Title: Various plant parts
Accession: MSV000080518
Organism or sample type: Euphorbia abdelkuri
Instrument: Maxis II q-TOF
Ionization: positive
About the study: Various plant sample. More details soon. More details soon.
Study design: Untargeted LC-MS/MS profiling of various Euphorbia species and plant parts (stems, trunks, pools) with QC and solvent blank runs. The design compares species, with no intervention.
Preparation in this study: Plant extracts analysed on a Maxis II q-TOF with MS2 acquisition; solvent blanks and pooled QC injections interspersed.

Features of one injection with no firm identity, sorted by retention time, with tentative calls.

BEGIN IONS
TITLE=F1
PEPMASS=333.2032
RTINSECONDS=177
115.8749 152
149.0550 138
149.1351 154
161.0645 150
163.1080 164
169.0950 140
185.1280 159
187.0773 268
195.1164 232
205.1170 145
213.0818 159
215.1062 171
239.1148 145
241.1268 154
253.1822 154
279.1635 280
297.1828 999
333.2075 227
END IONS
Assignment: Best ion formula, uncertain: C20H29O4+. This scan alone may not settle the call. Much of the strong signal is not assigned to this ion.

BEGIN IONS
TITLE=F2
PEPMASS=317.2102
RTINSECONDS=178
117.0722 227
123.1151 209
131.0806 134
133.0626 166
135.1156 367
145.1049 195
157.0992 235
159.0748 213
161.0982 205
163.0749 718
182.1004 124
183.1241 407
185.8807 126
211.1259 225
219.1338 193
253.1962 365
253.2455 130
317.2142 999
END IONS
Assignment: C20H29O3+; most likely C20H28O3 as [M+H]+. No structure assigned. Much of the strong signal is not assigned to this ion.

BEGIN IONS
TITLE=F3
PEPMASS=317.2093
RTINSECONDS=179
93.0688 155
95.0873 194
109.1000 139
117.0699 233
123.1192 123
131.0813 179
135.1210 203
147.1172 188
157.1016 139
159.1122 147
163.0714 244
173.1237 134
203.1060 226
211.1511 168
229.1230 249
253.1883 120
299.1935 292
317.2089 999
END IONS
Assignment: Best ion formula, uncertain: C20H29O3+.

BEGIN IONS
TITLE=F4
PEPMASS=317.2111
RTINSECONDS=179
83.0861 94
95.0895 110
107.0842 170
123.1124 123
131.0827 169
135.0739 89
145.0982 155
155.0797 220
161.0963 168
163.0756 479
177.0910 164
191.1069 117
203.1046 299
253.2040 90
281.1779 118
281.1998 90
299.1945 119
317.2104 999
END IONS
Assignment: Best ion formula, uncertain: C20H29O3+.

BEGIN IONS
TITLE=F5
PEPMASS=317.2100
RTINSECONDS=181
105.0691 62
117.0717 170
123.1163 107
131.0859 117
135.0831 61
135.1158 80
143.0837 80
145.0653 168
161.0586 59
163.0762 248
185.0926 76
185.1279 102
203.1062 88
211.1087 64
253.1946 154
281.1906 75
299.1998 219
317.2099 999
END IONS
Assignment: C20H29O3+; most likely C20H28O3 as [M+H]+. No structure assigned.
Assigned peaks: 105.0691: C8H9+; 123.1163: C9H15+; 131.0859: C10H11+; 135.1158: C10H15+; 143.0837: C11H11+; 145.0653: C10H9O+; 161.0586: C10H9O2+; 163.0762: C10H11O2+; 203.1062: C13H15O2+; 253.1946: C19H25+ (loss of CH2O2 + H2O); 281.1906: C20H25O+ (loss of 2 H2O); 299.1998: C20H27O2+ (loss of H2O); 317.2099: C20H29O3+ precursor

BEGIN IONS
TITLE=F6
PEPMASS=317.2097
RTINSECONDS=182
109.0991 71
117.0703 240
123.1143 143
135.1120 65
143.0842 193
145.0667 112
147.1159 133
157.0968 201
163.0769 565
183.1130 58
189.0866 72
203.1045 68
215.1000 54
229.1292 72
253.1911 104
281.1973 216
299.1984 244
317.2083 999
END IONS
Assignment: Best ion formula, uncertain: C20H29O3+.
Assigned peaks: 109.0991: C8H13+; 117.0703: C9H9+; 143.0842: C11H11+; 147.1159: C11H15+; 163.0769: C10H11O2+; 203.1045: C13H15O2+; 299.1984: C20H27O2+ (loss of H2O); 317.2083: C20H29O3+ precursor

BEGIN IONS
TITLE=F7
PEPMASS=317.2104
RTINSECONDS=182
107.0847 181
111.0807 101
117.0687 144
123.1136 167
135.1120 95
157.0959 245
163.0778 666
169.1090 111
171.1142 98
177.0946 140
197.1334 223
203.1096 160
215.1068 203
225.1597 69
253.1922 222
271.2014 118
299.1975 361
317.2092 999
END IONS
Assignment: Best ion formula, uncertain: C20H29O3+.

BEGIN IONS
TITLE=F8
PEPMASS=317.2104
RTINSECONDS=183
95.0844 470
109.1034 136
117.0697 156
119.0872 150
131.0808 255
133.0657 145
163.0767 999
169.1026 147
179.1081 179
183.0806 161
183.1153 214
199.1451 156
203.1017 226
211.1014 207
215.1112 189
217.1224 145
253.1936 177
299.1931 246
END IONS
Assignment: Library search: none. No formula scored well. Losses from the precursor: CH2O2 + H2O to 253.1936.

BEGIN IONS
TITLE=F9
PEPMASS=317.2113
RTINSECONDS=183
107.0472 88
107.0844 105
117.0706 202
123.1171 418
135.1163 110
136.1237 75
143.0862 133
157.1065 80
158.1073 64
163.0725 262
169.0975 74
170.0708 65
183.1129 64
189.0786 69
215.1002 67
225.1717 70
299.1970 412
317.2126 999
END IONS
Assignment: C20H29O3+; most likely C20H28O3 as [M+H]+. No structure assigned.
Assigned peaks: 107.0472: C7H7O+; 107.0844: C8H11+; 117.0706: C9H9+; 123.1171: C9H15+; 135.1163: C10H15+; 143.0862: C11H11+; 299.1970: C20H27O2+ (loss of H2O); 317.2126: C20H29O3+ precursor

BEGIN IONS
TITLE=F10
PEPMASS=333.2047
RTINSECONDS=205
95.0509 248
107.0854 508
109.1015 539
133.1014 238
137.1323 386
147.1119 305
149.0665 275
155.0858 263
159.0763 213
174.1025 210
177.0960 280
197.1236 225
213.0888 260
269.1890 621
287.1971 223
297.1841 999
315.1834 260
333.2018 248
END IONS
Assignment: C20H29O4+; most likely C20H28O4 as [M+H]+. No structure assigned. Much of the strong signal is not assigned to this ion.

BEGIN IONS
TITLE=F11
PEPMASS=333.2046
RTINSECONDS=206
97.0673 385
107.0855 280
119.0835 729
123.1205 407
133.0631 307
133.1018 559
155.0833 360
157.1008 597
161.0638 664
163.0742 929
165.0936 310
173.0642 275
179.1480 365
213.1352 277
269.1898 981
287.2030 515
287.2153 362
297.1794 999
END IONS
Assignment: C20H29O4+; most likely C20H28O4 as [M+H]+. No structure assigned.

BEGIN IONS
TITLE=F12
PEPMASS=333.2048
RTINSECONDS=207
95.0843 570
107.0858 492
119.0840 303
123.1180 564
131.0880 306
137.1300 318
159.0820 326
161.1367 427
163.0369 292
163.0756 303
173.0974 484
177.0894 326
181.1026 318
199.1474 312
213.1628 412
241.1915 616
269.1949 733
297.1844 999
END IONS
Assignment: C20H29O4+; most likely C20H28O4 as [M+H]+. No structure assigned.
Assigned peaks: 95.0843: C7H11+; 107.0858: C8H11+; 119.0840: C9H11+; 123.1180: C9H15+; 159.0820: C11H11O+; 163.0369: C9H7O3+; 163.0756: C10H11O2+; 173.0974: C12H13O+; 177.0894: C11H13O2+; 181.1026: C14H13+; 199.1474: C15H19+; 213.1628: C16H21+; 297.1844: C20H25O2+ (loss of 2 H2O)

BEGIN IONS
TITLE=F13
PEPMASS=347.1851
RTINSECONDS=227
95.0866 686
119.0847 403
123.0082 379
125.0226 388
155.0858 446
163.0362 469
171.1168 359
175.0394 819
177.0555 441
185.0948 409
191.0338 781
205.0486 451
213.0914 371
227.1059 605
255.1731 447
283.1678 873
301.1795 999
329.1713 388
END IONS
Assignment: Likely calcium adduct ion: CaC17H32O3Na+.

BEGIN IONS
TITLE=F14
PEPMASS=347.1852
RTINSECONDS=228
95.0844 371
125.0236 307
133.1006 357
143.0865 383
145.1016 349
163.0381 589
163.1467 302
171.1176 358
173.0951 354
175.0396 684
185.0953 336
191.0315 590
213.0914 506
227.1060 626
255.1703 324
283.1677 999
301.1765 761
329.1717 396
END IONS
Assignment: The ion is C20H27O5+. This scan alone may not settle the call.
Assigned peaks: 95.0844: C7H11+; 125.0236: C6H5O3+; 133.1006: C10H13+; 143.0865: C11H11+; 145.1016: C11H13+; 163.0381: C9H7O3+; 163.1467: C12H19+; 171.1176: C13H15+; 173.0951: C12H13O+; 175.0396: C10H7O3+; 185.0953: C13H13O+; 191.0315: C10H7O4+; 213.0914: C14H13O2+; 227.1060: C15H15O2+; 283.1677: C19H23O2+ (loss of CH2O2 + H2O); 301.1765: C19H25O3+ (loss of CH2O2); 329.1717: C20H25O4+ (loss of H2O)

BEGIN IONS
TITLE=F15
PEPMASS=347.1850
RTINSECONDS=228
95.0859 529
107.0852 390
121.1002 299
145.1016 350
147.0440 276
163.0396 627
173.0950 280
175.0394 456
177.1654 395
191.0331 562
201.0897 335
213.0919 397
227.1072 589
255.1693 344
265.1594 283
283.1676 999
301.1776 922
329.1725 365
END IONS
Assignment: The ion is C20H27O5+. This scan alone may not settle the call.
Assigned peaks: 95.0859: C7H11+; 107.0852: C8H11+; 121.1002: C9H13+; 145.1016: C11H13+; 147.0440: C9H7O2+; 163.0396: C9H7O3+; 173.0950: C12H13O+; 175.0394: C10H7O3+; 177.1654: C13H21+; 191.0331: C10H7O4+; 201.0897: C13H13O2+; 213.0919: C14H13O2+; 227.1072: C15H15O2+; 265.1594: C19H21O+ (loss of CH6O4); 283.1676: C19H23O2+ (loss of CH2O2 + H2O); 301.1776: C19H25O3+ (loss of CH2O2); 329.1725: C20H25O4+ (loss of H2O)

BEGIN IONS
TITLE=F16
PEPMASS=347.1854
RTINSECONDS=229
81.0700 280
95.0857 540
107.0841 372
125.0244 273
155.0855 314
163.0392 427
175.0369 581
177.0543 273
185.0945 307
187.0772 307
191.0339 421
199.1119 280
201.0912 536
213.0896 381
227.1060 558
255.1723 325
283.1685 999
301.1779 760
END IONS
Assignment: Likely calcium adduct ion: CaC17H32O3Na+.

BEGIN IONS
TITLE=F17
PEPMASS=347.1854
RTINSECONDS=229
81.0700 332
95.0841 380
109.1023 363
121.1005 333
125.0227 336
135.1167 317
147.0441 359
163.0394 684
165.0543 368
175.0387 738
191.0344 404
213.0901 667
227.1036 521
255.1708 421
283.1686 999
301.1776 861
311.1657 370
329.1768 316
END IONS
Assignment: Likely calcium adduct ion: CaC17H32O3Na+.

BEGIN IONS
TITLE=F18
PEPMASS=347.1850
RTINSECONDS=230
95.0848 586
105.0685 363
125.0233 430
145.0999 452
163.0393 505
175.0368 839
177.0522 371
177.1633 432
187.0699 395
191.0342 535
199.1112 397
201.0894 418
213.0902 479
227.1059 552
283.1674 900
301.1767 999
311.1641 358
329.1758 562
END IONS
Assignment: Likely calcium adduct ion: CaC17H32O3Na+.

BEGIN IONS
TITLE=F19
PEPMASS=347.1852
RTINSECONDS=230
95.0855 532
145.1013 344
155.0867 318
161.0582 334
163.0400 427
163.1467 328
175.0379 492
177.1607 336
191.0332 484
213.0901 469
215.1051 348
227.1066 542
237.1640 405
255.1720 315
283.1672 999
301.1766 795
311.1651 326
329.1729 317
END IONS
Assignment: Likely calcium adduct ion: CaC17H32O3Na+.

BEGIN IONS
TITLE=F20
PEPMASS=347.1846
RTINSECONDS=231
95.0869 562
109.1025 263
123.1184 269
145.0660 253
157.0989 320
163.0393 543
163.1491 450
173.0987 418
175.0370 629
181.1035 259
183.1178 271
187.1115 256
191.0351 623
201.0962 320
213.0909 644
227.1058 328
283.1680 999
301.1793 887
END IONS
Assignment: C20H27O5+; most likely C20H26O5 as [M+H]+. No structure assigned. This scan alone may not settle the call.
Assigned peaks: 95.0869: C7H11+; 109.1025: C8H13+; 123.1184: C9H15+; 145.0660: C10H9O+; 163.0393: C9H7O3+; 163.1491: C12H19+; 175.0370: C10H7O3+; 183.1178: C14H15+; 187.1115: C13H15O+; 191.0351: C10H7O4+; 213.0909: C14H13O2+; 227.1058: C15H15O2+; 283.1680: C19H23O2+ (loss of CH2O2 + H2O); 301.1793: C19H25O3+ (loss of CH2O2)

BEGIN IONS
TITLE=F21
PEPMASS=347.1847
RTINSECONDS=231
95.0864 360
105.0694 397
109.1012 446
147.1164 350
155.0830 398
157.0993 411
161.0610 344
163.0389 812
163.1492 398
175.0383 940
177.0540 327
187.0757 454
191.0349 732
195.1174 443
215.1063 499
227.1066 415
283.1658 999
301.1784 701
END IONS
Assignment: C20H27O5+; most likely C20H26O5 as [M+H]+. No structure assigned. This scan alone may not settle the call.
Assigned peaks: 95.0864: C7H11+; 105.0694: C8H9+; 109.1012: C8H13+; 147.1164: C11H15+; 157.0993: C12H13+; 161.0610: C10H9O2+; 163.0389: C9H7O3+; 163.1492: C12H19+; 175.0383: C10H7O3+; 177.0540: C10H9O3+; 187.0757: C12H11O2+; 191.0349: C10H7O4+; 195.1174: C15H15+; 215.1063: C14H15O2+; 227.1066: C15H15O2+; 283.1658: C19H23O2+ (loss of CH2O2 + H2O); 301.1784: C19H25O3+ (loss of CH2O2)

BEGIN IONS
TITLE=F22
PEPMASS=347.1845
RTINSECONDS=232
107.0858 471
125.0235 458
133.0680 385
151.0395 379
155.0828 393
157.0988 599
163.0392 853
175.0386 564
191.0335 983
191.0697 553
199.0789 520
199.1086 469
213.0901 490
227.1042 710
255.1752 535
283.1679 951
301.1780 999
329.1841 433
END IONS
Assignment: C20H27O5+; most likely C20H26O5 as [M+H]+. No structure assigned.
Assigned peaks: 107.0858: C8H11+; 125.0235: C6H5O3+; 151.0395: C8H7O3+; 163.0392: C9H7O3+; 175.0386: C10H7O3+; 191.0335: C10H7O4+; 191.0697: C11H11O3+; 213.0901: C14H13O2+; 227.1042: C15H15O2+; 255.1752: C18H23O+ (loss of C2H4O4); 283.1679: C19H23O2+ (loss of CH2O2 + H2O); 301.1780: C19H25O3+ (loss of CH2O2)

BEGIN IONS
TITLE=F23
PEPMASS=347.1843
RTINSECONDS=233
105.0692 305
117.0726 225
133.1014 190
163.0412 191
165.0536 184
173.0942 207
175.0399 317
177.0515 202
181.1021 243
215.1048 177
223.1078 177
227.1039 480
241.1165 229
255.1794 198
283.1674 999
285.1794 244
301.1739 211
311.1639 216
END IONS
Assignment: C20H27O5+; most likely C20H26O5 as [M+H]+. No structure assigned.
Assigned peaks: 105.0692: C8H9+; 133.1014: C10H13+; 165.0536: C9H9O3+; 173.0942: C12H13O+; 175.0399: C10H7O3+; 181.1021: C14H13+; 215.1048: C14H15O2+; 227.1039: C15H15O2+; 283.1674: C19H23O2+ (loss of CH2O2 + H2O); 311.1639: C20H23O3+ (loss of 2 H2O)

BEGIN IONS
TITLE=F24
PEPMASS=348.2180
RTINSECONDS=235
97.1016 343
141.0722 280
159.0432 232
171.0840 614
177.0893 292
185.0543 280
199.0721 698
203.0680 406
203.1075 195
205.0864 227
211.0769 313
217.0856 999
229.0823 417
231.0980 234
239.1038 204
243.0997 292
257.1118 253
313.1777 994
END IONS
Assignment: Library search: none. No formula scored well. Losses from the precursor: H2O + NH3 to 313.1777. Small ions: 97.1016 C7H13+.

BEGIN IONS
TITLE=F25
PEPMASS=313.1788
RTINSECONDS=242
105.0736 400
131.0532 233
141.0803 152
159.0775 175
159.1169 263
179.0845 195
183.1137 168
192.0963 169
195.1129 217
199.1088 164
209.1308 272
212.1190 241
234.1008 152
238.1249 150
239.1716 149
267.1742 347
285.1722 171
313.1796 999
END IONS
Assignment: Best ion formula, uncertain: C20H25O3+. Much of the strong signal is not assigned to this ion.
